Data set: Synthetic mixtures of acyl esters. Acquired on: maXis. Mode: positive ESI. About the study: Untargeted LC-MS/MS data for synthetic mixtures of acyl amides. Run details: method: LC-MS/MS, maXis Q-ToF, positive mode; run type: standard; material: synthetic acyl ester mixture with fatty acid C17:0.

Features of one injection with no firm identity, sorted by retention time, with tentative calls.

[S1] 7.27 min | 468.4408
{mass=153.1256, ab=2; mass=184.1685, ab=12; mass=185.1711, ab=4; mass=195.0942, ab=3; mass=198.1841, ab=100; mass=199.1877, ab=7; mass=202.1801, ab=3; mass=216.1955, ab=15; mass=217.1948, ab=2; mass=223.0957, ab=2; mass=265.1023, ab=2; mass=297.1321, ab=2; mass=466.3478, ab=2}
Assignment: Best ion formula, uncertain: C29H58NO3+. Estimated probability 0.74.
Peak assignments: 184.1685 C11H22NO+; 198.1841 C12H24NO+; 216.1955 C12H26NO2+

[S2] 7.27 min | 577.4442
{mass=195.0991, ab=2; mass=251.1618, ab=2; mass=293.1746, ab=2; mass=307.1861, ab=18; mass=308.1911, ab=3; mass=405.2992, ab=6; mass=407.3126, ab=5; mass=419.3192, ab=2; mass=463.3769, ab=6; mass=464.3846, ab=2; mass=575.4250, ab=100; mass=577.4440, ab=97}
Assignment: Best ion formula, uncertain: C35H61O6+.

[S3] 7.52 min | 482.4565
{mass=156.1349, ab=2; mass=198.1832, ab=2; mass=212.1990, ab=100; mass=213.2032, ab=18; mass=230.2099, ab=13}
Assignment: [M+H]+ of C30H59NO3; a weak lead is [(3R)-1-amino-1-oxotetradecan-3-yl] hexadecanoate, CCCCCCCCCCCCCCCC(=O)OC(CCCCCCCCCCC)CC(N)=O or something close to it. Class: Fatty Acyls. Estimated probability 0.51.
Peak assignments: 212.1990 C13H26NO+; 230.2099 C13H28NO2+
